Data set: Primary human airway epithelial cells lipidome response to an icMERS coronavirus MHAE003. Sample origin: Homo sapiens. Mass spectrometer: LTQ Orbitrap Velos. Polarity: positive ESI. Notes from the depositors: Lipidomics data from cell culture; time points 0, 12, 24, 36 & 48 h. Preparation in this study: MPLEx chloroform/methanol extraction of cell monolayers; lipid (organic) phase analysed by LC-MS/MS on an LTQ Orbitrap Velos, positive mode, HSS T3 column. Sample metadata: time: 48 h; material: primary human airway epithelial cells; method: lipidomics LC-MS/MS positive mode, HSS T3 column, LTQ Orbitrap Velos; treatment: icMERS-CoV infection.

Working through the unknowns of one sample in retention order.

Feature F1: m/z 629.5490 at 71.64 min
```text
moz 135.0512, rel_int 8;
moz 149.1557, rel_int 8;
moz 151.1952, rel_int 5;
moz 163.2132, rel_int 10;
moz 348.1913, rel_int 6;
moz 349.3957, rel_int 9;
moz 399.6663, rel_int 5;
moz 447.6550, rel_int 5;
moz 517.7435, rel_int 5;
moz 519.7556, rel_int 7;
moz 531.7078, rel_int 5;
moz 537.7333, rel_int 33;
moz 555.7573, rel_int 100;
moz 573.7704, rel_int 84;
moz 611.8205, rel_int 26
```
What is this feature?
Composition C41H73O4+; not identified further. This scan alone may not settle the call.

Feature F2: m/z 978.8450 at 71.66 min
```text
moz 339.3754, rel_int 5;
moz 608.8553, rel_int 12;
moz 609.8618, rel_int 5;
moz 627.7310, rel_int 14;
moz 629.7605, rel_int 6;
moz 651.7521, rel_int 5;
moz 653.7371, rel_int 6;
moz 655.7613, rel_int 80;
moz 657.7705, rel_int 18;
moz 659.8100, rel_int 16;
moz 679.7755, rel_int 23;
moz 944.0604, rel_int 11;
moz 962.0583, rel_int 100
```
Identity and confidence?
Ion formula probably C63H112NO6+. This scan alone may not settle the call.

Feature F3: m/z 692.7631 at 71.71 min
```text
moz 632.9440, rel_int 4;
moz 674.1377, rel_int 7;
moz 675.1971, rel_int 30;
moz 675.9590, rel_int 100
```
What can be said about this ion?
Likely inorganic or metal-containing ion. This scan alone may not settle the call. Confidence 0.71.

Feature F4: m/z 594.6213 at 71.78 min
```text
moz 254.2841, rel_int 4, annotation C17H36N+;
moz 268.2998, rel_int 4;
moz 282.3155, rel_int 10, annotation C19H40N+;
moz 296.3310, rel_int 7, annotation C20H42N+;
moz 310.3466, rel_int 8, annotation C21H44N+;
moz 324.3622, rel_int 7, annotation C22H46N+;
moz 338.3780, rel_int 5, annotation C23H48N+;
moz 352.3936, rel_int 5, annotation C24H50N+;
moz 548.6122, rel_int 100, annotation C38H78N+
```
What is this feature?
Ion formula probably C39H80NO2+. Confidence 0.57.

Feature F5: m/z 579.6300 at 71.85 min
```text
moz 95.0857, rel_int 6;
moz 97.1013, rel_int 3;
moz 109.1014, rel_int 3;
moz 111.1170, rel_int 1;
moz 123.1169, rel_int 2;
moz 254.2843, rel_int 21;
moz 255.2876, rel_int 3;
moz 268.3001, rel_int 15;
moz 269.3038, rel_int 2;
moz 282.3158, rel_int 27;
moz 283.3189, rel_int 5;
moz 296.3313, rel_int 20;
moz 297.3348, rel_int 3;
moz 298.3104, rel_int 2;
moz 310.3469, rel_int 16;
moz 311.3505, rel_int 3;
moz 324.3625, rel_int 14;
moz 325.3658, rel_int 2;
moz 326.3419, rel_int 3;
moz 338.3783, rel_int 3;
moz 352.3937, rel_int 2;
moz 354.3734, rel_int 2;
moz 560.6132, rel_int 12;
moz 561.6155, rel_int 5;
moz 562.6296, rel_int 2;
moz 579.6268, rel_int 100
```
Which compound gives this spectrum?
By mass alone: 123.1169 C9H15+, 109.1014 C8H13+, 97.1013 C7H13+, 95.0857 C7H11+.

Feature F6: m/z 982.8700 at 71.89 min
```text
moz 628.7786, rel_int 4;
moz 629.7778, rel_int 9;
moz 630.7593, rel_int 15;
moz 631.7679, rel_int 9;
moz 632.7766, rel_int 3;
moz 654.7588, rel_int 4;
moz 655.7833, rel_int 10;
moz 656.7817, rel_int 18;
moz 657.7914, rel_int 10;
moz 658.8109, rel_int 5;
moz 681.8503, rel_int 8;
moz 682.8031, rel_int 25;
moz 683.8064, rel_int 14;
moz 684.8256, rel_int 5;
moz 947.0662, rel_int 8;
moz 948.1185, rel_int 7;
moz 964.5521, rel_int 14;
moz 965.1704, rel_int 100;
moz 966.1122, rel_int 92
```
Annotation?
Ion formula probably C63H114NO6+. What was isolated is the M+2 isotope of that ion.

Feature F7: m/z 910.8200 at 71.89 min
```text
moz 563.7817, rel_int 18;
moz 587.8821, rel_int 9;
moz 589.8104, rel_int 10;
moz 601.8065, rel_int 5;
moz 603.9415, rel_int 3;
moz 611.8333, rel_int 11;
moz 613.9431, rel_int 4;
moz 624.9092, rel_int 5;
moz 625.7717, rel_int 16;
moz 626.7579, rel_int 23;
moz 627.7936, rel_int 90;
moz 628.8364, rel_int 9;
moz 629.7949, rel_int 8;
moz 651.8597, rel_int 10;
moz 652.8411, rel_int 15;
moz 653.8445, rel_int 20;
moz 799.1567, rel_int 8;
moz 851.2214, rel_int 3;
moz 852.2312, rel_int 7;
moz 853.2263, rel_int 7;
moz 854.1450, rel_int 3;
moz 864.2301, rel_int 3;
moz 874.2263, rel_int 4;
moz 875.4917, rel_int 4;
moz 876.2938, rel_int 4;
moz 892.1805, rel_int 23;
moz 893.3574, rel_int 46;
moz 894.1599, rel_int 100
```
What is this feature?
Ion formula probably C59H108NO5+. This scan alone may not settle the call.

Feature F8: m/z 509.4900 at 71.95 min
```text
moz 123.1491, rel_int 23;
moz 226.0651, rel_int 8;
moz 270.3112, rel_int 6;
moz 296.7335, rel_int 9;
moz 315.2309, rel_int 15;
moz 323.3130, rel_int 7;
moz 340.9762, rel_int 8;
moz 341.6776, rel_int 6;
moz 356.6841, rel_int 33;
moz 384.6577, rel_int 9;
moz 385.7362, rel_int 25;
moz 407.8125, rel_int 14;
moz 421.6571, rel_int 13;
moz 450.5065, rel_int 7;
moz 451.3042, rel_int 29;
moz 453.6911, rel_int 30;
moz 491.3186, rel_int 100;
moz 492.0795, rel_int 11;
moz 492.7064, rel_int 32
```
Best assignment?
Ion formula probably C33H65O3+. This scan alone may not settle the call.

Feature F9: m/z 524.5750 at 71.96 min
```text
moz 268.3000, rel_int 4, annotation C18H38N+;
moz 272.2950, rel_int 5, annotation C17H38NO+;
moz 282.3156, rel_int 100, annotation C19H40N+;
moz 296.3312, rel_int 4;
moz 352.3936, rel_int 9, annotation C24H50N+;
moz 394.4410, rel_int 9, annotation C27H56N+;
moz 436.4876, rel_int 11, annotation C30H62N+;
moz 524.5762, rel_int 84, annotation C35H74NO+ (precursor)
```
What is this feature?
Ion C35H74NO+, likely [M]+ of C35H74NO; structure open. Class: Organonitrogen compounds. Confidence 0.76.

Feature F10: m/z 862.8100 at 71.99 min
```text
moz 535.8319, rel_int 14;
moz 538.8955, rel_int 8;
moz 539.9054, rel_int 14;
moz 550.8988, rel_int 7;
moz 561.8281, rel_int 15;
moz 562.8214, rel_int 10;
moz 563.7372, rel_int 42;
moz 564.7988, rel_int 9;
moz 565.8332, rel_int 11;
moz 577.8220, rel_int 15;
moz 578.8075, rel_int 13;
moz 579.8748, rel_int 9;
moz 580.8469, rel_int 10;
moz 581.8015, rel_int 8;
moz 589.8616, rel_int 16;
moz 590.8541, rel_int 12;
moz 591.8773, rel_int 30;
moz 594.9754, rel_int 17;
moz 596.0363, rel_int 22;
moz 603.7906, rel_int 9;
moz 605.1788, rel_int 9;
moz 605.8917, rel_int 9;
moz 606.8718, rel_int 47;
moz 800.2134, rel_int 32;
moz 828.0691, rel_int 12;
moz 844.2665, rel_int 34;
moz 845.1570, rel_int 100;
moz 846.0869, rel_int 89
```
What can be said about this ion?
Ion formula probably C55H106NO5+. What was isolated is the M+2 isotope of that ion.

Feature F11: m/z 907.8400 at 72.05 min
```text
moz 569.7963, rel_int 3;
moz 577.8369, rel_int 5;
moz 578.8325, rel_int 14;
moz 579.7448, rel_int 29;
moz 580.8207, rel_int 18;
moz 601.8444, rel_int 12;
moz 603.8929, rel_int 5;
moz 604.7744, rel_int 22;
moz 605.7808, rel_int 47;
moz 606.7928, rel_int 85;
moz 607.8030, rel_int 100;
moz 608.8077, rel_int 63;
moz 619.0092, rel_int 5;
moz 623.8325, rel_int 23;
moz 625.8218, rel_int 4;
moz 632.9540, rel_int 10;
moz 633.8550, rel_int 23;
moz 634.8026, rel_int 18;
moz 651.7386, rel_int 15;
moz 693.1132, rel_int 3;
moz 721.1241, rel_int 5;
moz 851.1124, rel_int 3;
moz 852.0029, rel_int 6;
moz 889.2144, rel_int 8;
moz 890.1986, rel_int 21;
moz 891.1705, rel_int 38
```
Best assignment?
Composition C56H111N2O6+; not identified further. Another ion of the same compound would help confirm this.

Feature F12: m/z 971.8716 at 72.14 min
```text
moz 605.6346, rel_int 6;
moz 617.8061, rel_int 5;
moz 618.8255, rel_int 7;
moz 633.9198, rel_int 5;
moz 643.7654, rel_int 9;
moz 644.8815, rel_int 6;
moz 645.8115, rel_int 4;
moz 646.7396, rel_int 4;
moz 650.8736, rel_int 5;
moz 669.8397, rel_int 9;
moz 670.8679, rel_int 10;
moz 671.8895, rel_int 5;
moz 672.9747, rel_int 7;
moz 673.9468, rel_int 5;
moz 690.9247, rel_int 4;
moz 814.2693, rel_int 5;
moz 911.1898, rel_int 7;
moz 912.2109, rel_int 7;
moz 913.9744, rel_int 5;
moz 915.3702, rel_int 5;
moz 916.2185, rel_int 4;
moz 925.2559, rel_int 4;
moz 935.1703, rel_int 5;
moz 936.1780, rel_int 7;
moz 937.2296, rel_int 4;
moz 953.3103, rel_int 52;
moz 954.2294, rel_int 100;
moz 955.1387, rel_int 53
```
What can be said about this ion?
Ion formula probably C61H115N2O6+. Another ion of the same compound would help confirm this. Some main peaks are unassigned, so the spectrum may be mixed.

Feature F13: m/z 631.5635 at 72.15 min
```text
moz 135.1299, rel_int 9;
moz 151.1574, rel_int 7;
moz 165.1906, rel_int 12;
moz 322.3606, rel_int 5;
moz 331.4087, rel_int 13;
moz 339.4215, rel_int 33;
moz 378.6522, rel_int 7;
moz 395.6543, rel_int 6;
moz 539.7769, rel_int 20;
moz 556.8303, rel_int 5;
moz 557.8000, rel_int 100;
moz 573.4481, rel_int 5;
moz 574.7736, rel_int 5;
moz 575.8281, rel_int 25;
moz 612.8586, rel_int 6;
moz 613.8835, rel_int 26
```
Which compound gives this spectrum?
Composition C41H75O4+; not identified further. This scan alone may not settle the call.

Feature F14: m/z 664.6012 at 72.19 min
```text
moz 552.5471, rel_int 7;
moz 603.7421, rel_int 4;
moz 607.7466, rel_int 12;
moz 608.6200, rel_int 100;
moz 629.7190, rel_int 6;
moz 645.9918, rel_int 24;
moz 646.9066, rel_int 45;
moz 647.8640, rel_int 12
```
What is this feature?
Likely inorganic or metal-containing ion. This scan alone may not settle the call. Confidence 0.75.

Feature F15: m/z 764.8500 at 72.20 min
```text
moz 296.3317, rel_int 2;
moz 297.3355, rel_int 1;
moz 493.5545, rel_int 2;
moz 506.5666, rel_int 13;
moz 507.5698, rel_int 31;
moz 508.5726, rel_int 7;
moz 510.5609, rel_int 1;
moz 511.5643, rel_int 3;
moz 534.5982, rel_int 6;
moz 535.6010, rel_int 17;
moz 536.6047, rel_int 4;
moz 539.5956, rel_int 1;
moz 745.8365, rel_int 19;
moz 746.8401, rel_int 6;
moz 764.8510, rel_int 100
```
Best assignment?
Ion formula probably C52H108NO+. What was isolated is the M+2 isotope of that ion.
